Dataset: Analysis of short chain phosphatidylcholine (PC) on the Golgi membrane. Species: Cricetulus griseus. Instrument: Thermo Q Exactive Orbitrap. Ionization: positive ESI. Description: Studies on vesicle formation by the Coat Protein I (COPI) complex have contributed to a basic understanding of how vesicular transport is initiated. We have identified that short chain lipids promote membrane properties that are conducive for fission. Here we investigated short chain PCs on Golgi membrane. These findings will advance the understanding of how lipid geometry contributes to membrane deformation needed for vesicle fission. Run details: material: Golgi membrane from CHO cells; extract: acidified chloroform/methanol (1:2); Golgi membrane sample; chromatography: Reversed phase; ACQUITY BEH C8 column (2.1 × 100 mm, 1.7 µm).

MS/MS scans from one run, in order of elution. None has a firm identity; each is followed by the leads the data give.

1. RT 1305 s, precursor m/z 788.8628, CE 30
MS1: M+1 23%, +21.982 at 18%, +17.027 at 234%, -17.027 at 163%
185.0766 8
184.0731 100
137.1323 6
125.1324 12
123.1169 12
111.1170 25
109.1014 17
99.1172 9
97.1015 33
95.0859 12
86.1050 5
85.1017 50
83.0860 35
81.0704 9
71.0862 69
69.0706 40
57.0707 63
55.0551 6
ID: Small ions: 137.1323 C10H17+, 125.1324 C9H17+, 111.1170 C8H15+, 109.1014 C8H13+, 99.1172 C7H15+, 97.1015 C7H13+, 95.0859 C7H11+, 85.1017 C6H13+, 83.0860 C6H11+, 81.0704 C6H9+, 71.0862 C5H11+, 69.0706 C5H9+.

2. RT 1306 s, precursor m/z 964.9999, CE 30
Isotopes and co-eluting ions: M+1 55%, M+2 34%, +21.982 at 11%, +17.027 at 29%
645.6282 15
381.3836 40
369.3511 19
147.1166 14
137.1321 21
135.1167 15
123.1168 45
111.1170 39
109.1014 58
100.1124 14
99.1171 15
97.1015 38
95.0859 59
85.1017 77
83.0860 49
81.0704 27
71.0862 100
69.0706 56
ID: Small ions: 147.1166 C11H15+, 135.1167 C10H15+, 111.1170 C8H15+, 109.1014 C8H13+, 100.1124 C6H14N+, 99.1171 C7H15+, 97.1015 C7H13+, 95.0859 C7H11+, 85.1017 C6H13+, 83.0860 C6H11+, 81.0704 C6H9+, 71.0862 C5H11+, 69.0706 C5H9+.

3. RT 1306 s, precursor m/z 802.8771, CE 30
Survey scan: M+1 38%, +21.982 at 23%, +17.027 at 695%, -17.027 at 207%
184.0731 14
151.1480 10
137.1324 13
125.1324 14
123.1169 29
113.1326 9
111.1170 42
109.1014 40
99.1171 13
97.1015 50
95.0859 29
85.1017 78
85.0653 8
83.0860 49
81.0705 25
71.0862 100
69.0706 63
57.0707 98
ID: Small ions: 151.1480 C11H19+, 137.1324 C10H17+, 125.1324 C9H17+, 113.1326 C8H17+, 111.1170 C8H15+, 109.1014 C8H13+, 99.1171 C7H15+, 97.1015 C7H13+, 95.0859 C7H11+, 85.1017 C6H13+, 85.0653 C5H9O+, 83.0860 C6H11+, 81.0705 C6H9+, 71.0862 C5H11+, 69.0706 C5H9+.
